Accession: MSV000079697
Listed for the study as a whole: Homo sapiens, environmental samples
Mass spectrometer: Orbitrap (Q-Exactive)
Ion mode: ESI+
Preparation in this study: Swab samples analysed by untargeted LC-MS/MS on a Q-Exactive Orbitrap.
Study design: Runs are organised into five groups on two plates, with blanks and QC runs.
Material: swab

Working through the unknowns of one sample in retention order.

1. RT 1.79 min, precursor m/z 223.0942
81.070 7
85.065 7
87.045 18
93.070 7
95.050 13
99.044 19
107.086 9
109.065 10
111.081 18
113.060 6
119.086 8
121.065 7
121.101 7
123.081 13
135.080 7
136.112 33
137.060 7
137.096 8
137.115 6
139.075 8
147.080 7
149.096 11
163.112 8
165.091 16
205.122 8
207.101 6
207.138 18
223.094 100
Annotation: C10H16NaO4+; most likely C10H16O4 as [M+Na]+. No structure assigned. Confidence 0.84.
Annotated peaks: m/z 81.070 C6H9+; m/z 85.065 C5H9O+; m/z 87.045 C4H7O2+; m/z 93.070 C7H9+; m/z 95.050 C6H7O+; m/z 99.044 C5H7O2+; m/z 107.086 C8H11+; m/z 109.065 C7H9O+; m/z 111.081 C7H11O+; m/z 113.060 C6H9O2+; m/z 119.086 C9H11+; m/z 121.065 C8H9O+; m/z 137.060 C8H9O2+ (loss of C2H7NaO2); m/z 137.096 C9H13O+ (loss of CH3NaO3); m/z 139.075 C8H11O2+ (loss of C2H5NaO2); m/z 147.080 C10H11O+ (loss of H5NaO3); m/z 165.091 C10H13O2+ (loss of H3NaO2); m/z 223.094 precursor

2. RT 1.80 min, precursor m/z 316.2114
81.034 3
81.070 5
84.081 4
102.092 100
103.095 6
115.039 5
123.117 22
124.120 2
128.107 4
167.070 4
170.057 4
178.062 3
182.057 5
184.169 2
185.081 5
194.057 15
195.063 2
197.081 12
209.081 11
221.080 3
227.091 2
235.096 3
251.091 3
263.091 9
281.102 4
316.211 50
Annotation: C16H30NO5+; most likely C16H29NO5 as [M+H]+. No structure assigned. Confidence 0.81.
Annotated peaks: m/z 81.070 C6H9+; m/z 102.092 C5H12NO+; m/z 115.039 C5H7O3+; m/z 123.117 C9H15+; m/z 128.107 C7H14NO+; m/z 167.070 C9H11O3+; m/z 185.081 C9H13O4+; m/z 316.211 precursor
Structure candidates for C16H29NO5 [M+H]+, most likely first: COC(=O)CCC(=O)OCCN1C(C)(C)CC(O)CC1(C)C: 0.13; none of these: 0.87

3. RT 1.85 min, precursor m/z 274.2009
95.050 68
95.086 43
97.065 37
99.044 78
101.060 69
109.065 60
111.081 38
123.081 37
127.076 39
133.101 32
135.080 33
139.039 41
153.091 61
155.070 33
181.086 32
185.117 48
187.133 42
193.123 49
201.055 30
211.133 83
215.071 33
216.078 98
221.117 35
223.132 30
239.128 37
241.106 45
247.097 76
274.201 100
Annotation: Ion formula probably C14H28NO4+. This scan alone may not settle the call.

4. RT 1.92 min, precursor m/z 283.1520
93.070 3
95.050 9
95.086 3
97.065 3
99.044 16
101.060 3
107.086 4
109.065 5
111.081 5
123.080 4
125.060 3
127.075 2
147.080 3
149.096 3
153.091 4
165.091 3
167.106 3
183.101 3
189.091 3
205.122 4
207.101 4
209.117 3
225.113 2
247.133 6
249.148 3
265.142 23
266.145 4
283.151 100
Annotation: Mass differences fit H2O to 265.142. Small ions: 111.081 C7H11O+, 107.086 C8H11+, 101.060 C5H9O2+, 99.044 C5H7O2+, 97.065 C6H9O+, 95.086 C7H11+, 93.070 C7H9+. Candidate ion formulas, none certain: C13H24NaO5+ (score 0.34, explains 90%).

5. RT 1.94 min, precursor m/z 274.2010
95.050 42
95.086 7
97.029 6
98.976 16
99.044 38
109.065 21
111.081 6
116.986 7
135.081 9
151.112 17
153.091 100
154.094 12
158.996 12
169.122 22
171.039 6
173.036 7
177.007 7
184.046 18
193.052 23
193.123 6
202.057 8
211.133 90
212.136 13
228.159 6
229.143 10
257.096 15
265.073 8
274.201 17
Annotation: C14H28NO4+; most likely C14H24O4 as [M+NH4]+. No structure assigned.

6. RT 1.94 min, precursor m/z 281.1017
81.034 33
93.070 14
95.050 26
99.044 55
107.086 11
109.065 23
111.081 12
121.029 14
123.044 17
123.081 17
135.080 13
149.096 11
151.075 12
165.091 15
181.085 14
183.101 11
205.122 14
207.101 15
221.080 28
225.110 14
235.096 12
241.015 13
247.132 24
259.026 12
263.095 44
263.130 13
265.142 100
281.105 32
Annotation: Ion formula probably C14H17O6+. Confidence 0.59.
Annotated peaks: m/z 81.034 C5H5O+; m/z 93.070 C7H9+; m/z 95.050 C6H7O+; m/z 99.044 C5H7O2+; m/z 107.086 C8H11+; m/z 109.065 C7H9O+; m/z 111.081 C7H11O+; m/z 121.029 C7H5O2+; m/z 123.044 C7H7O2+; m/z 151.075 C9H11O2+; m/z 165.091 C10H13O2+; m/z 181.085 C10H13O3+; m/z 183.101 C10H15O3+ (loss of C4H2O3); m/z 207.101 C12H15O3+ (loss of C2H2O3); m/z 221.080 C12H13O4+ (loss of C2H4O2); m/z 235.096 C13H15O4+ (loss of CH2O2); m/z 281.105 precursor

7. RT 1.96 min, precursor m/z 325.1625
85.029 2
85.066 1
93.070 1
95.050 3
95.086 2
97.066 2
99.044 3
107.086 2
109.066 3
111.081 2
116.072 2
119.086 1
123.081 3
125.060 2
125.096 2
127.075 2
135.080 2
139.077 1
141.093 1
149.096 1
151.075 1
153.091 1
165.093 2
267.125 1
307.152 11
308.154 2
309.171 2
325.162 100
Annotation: C15H26NaO6+; most likely C15H26O6 as [M+Na]+. No structure assigned. Confidence 0.76.
Annotated peaks: m/z 85.029 C4H5O2+; m/z 93.070 C7H9+; m/z 95.050 C6H7O+; m/z 95.086 C7H11+; m/z 99.044 C5H7O2+; m/z 107.086 C8H11+; m/z 111.081 C7H11O+; m/z 119.086 C9H11+; m/z 125.060 C7H9O2+; m/z 127.075 C7H11O2+; m/z 151.075 C9H11O2+; m/z 307.152 C15H24NaO5+ (loss of H2O); m/z 325.162 precursor

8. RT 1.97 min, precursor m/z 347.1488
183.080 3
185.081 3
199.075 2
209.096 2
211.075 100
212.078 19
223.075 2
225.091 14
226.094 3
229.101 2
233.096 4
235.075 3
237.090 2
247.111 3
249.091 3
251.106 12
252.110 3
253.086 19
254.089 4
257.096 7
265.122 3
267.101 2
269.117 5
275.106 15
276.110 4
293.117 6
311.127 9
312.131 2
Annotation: [M+H]+ of C19H22O6; a weak lead is Oc1ccc2cc1-c1cc(ccc1O)CC(O)C(O)CC(O)C(O)C2 or something close to it. Confidence 0.51.
Annotated peaks: m/z 211.075 C14H11O2+; m/z 225.091 C15H13O2+; m/z 233.096 C17H13O+; m/z 251.106 C17H15O2+ (loss of C2H8O4); m/z 253.086 C16H13O3+ (loss of C3H10O3); m/z 257.096 C19H13O+ (loss of H10O5); m/z 269.117 C17H17O3+ (loss of C2H6O3); m/z 275.106 C19H15O2+ (loss of H8O4); m/z 293.117 C19H17O3+ (loss of 3 H2O); m/z 311.127 C19H19O4+ (loss of 2 H2O)
Structure candidates for C19H22O6 [M+H]+, most likely first: Oc1ccc2cc1-c1cc(ccc1O)CC(O)C(O)CC(O)C(O)C2: 0.35; Oc1ccc2cc1-c1cc(ccc1O)CC(O)C(O)C(O)CC(O)C2: 0.11; none of these: 0.54

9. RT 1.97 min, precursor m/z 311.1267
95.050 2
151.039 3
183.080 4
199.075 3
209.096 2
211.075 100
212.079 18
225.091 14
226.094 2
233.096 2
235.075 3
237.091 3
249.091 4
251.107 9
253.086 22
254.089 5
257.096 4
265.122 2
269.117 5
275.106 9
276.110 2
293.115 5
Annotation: Ion formula probably C19H19O4+. The call may need more than this one scan. Confidence 0.66.
Annotated peaks: m/z 183.080 C13H11O+; m/z 211.075 C14H11O2+; m/z 225.091 C15H13O2+ (loss of C4H6O2); m/z 249.091 C17H13O2+ (loss of C2H6O2); m/z 251.107 C17H15O2+ (loss of C2H4O2); m/z 253.086 C16H13O3+ (loss of C3H6O); m/z 257.096 C19H13O+ (loss of 3 H2O); m/z 269.117 C17H17O3+ (loss of C2H2O); m/z 275.106 C19H15O2+ (loss of 2 H2O)

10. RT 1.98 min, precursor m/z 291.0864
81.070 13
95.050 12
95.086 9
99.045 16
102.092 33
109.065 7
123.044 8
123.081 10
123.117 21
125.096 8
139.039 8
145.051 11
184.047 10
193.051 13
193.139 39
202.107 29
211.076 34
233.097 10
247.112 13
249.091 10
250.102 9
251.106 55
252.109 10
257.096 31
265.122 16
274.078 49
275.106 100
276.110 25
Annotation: Ion formula C15H15O6+; adduct and structure open. This scan alone may not settle the call. Some main peaks are unassigned, so the spectrum may be mixed.

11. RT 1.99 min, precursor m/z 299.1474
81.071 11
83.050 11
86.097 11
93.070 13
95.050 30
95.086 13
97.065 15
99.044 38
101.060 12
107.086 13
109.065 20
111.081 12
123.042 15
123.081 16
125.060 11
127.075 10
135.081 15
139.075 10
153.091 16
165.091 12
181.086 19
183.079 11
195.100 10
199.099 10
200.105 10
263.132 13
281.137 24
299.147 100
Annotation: Mass differences fit H2O to 281.137. Small ions: 111.081 C7H11O+, 109.065 C7H9O+, 107.086 C8H11+, 101.060 C5H9O2+, 99.044 C5H7O2+, 97.065 C6H9O+, 95.086 C7H11+, 95.050 C6H7O+, 93.070 C7H9+, 86.097 C5H12N+, 83.050 C5H7O+, 81.071 C6H9+. Possible markers: 86.097 (leucine or isoleucine immonium).

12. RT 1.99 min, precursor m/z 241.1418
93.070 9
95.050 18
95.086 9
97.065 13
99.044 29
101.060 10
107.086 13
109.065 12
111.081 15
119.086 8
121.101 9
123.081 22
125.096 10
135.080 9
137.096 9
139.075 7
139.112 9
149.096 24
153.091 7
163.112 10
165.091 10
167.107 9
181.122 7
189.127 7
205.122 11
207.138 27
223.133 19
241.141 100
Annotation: Mass differences fit H2O to 223.133, 2 H2O to 205.122, C2H4O2 to 181.122. Small ions: 119.086 C9H11+, 111.081 C7H11O+, 109.065 C7H9O+, 107.086 C8H11+, 101.060 C5H9O2+.

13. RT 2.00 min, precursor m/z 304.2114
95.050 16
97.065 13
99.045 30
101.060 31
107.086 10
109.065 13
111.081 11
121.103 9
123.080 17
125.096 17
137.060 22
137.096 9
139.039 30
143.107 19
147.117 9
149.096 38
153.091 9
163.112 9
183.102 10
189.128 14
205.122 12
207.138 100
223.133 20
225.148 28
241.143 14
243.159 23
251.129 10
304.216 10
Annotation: C15H30NO5+; most likely C15H26O5 as [M+NH4]+. No structure assigned. This scan alone may not settle the call. Confidence 0.76.
Annotated peaks: m/z 95.050 C6H7O+; m/z 97.065 C6H9O+; m/z 99.045 C5H7O2+; m/z 101.060 C5H9O2+; m/z 107.086 C8H11+; m/z 109.065 C7H9O+; m/z 111.081 C7H11O+; m/z 137.060 C8H9O2+; m/z 137.096 C9H13O+; m/z 139.039 C7H7O3+; m/z 143.107 C8H15O2+; m/z 147.117 C11H15+; m/z 163.112 C11H15O+; m/z 189.128 C13H17O+; m/z 205.122 C13H17O2+ (loss of C2H13NO3); m/z 207.138 C13H19O2+ (loss of C2H11NO3); m/z 223.133 C13H19O3+ (loss of C2H11NO2); m/z 225.148 C13H21O3+ (loss of C2H9NO2); m/z 241.143 C13H21O4+ (loss of C2H9NO); m/z 243.159 C13H23O4+ (loss of C2H7NO)

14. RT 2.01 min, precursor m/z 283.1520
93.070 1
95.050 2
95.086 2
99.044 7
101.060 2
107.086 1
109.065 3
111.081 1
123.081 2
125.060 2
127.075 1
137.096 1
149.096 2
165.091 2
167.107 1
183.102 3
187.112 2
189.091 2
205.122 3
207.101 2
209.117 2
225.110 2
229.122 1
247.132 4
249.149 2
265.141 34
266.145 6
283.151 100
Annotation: Mass differences fit H2O to 265.141, 2 H2O to 247.132. Small ions: 99.044 C5H7O2+. Candidate ion formulas, none certain: C13H24NaO5+ (score 0.47, explains 84%).

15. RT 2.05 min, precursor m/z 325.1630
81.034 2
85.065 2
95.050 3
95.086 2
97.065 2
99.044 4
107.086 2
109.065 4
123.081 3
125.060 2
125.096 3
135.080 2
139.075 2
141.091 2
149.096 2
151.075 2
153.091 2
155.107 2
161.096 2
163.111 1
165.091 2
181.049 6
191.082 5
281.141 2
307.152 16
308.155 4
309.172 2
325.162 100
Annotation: C15H26NaO6+; most likely C15H26O6 as [M+Na]+. No structure assigned. This scan alone may not settle the call. Confidence 0.75.
Annotated peaks: m/z 81.034 C5H5O+; m/z 85.065 C5H9O+; m/z 95.050 C6H7O+; m/z 95.086 C7H11+; m/z 97.065 C6H9O+; m/z 99.044 C5H7O2+; m/z 107.086 C8H11+; m/z 109.065 C7H9O+; m/z 125.060 C7H9O2+; m/z 139.075 C8H11O2+; m/z 141.091 C8H13O2+; m/z 151.075 C9H11O2+; m/z 155.107 C9H15O2+; m/z 161.096 C11H13O+; m/z 163.111 C11H15O+; m/z 165.091 C10H13O2+; m/z 307.152 C15H24NaO5+ (loss of H2O); m/z 325.162 precursor

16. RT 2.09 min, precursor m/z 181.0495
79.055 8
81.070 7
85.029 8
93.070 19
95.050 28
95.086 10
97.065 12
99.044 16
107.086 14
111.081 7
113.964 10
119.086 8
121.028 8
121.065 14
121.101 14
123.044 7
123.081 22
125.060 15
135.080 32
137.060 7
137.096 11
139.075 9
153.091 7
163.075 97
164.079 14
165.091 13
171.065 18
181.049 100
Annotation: Ion formula C9H9O4+; adduct and structure open.

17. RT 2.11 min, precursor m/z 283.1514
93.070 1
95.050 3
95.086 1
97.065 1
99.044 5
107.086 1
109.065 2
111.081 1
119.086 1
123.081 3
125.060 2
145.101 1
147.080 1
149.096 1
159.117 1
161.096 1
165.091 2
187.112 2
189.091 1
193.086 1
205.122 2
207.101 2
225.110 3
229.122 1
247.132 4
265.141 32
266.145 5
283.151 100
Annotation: C13H24NaO5+; most likely C13H24O5 as [M+Na]+. No structure assigned. Confidence 0.74.
Annotated peaks: m/z 95.050 C6H7O+; m/z 99.044 C5H7O2+; m/z 107.086 C8H11+; m/z 109.065 C7H9O+; m/z 111.081 C7H11O+; m/z 119.086 C9H11+; m/z 125.060 C7H9O2+; m/z 161.096 C11H13O+; m/z 165.091 C10H13O2+; m/z 187.112 C13H15O+ (loss of H9NaO4); m/z 205.122 C13H17O2+ (loss of H7NaO3); m/z 225.110 C10H18NaO4+ (loss of C3H6O); m/z 265.141 C13H22NaO4+ (loss of H2O); m/z 283.151 precursor

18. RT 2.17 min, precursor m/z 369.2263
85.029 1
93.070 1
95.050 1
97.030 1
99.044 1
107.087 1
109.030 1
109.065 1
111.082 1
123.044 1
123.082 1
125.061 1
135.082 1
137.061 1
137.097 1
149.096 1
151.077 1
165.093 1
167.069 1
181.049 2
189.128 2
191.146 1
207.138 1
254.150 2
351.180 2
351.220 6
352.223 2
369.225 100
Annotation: Ion formula probably C18H34NaO6+. This scan alone may not settle the call.

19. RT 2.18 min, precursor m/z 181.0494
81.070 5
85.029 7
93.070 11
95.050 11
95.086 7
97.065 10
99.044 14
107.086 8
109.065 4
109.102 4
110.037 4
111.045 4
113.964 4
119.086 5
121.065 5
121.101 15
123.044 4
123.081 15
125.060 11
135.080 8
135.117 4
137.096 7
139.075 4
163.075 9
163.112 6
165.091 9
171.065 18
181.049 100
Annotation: Ion formula C9H9O4+; adduct and structure open.
